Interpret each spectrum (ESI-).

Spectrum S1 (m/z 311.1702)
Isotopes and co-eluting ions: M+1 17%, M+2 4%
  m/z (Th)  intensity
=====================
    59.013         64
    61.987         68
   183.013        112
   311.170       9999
Best ion formula, uncertain: C17H27O3S-. Observed at 895 s. CE 24.

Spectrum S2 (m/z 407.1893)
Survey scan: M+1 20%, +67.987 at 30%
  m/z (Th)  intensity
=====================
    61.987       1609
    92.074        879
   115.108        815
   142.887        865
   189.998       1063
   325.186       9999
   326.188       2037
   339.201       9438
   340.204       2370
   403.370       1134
Best ion formula, uncertain: C20H32NaO5S-. This ion alone may not settle the call. Observed at 897 s. CE 24.

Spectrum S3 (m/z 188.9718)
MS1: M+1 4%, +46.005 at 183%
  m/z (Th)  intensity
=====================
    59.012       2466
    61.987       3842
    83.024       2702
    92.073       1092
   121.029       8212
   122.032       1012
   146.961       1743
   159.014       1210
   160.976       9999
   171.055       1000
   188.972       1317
Losses from the precursor: CO to 160.976, C2H2O to 146.961. Observed at 899 s. CE 24.

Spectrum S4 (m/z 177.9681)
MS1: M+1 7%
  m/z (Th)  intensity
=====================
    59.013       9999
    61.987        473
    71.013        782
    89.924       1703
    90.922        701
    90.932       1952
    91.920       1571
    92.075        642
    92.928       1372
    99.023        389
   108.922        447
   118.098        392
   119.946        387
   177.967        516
Likely inorganic or metal-containing ion. Confidence 0.80. Observed at 900 s. CE 24.

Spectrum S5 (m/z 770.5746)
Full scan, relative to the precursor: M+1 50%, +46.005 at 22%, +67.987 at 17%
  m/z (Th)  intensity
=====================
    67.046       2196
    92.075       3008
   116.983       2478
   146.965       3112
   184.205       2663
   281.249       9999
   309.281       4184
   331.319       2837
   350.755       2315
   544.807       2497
C43H81NO8P-; most likely C43H82NO8P as [M-H]-. No structure assigned. Confidence 0.80. Observed at 900 s. CE 24.
Assigned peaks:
  116.983 C3HO5-
  281.249 C18H33O2-
  309.281 C20H37O2-

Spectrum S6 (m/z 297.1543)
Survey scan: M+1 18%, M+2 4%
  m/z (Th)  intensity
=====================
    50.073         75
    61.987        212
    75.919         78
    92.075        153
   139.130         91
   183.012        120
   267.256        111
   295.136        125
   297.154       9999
Ion formula C16H25O3S-; adduct and structure open. A better scan would help confirm this. Observed at 905 s. CE 24.

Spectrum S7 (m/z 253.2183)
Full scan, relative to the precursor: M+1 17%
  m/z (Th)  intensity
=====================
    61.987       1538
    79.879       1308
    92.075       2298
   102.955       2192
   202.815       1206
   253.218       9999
Best ion formula, uncertain: C16H29O2-. Possibly formed in the source. Observed at 906 s. CE 24.

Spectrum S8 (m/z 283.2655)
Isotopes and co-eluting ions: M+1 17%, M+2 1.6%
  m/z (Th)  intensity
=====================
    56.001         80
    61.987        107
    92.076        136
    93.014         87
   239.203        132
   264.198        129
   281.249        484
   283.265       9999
Ion formula C18H35O2-; adduct and structure open. A better scan would help confirm this. Observed at 906 s. CE 24.

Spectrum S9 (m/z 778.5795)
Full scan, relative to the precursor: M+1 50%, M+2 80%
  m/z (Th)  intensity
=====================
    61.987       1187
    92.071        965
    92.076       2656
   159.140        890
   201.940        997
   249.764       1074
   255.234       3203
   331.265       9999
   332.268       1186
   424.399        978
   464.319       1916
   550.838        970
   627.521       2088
Best ion formula, uncertain: C45H81NO7P-. Confidence 0.86. Observed at 907 s. CE 24.
Assigned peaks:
  92.071 C3H10NO2-
  159.140 C9H19O2-
  255.234 C16H31O2-
  331.265 C22H35O2-

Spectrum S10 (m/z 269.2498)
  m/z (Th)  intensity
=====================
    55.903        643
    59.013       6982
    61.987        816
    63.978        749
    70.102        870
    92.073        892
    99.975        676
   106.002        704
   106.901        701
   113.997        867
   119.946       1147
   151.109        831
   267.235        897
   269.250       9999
Ion formula C17H33O2-; adduct and structure open. The spectrum may be mixed. Observed at 907 s. CE 24.

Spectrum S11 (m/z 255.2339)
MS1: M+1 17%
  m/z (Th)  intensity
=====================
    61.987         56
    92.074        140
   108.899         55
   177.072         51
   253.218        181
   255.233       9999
Best ion formula, uncertain: C16H31O2-. Possibly formed in the source. Observed at 908 s. CE 24.

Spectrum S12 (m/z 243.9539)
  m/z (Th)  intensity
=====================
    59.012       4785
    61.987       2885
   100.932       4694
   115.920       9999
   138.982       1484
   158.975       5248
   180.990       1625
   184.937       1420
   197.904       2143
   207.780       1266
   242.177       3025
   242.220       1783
Likely inorganic or metal-containing ion. Confidence 0.80. Observed at 911 s. CE 24.

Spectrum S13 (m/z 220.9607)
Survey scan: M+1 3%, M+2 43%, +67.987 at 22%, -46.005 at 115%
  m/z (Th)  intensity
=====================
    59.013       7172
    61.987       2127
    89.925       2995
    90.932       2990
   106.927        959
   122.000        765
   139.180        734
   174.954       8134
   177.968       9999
Likely inorganic or metal-containing ion. Confidence 0.80. Observed at 913 s. CE 24.

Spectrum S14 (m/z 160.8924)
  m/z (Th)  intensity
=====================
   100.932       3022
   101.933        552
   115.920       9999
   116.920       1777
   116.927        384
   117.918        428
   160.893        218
Likely inorganic or metal-containing ion. Confidence 0.80. The spectrum may be mixed. Observed at 914 s. CE 24.

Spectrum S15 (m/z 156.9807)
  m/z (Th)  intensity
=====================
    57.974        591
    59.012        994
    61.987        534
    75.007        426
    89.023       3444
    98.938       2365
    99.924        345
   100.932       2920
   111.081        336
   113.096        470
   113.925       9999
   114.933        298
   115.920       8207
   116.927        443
Likely inorganic or metal-containing ion. Confidence 0.80. The spectrum may be mixed. Observed at 914 s. CE 24.

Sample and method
Sample origin: Homo sapiens
Acquired on: Thermo Q Exactive Orbitrap
Preparation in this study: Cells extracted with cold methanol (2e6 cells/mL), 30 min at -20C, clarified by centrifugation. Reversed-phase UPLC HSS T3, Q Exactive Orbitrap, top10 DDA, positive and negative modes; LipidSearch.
Strain: mobilized peripheral blood CD34+ cells
Material: cultured cells
Sample: chromatography: Reversed phase; ACQUITY UPLC HSS T3 (150 x 2.1mm,1.8um); group: mPB-CD34+
Title: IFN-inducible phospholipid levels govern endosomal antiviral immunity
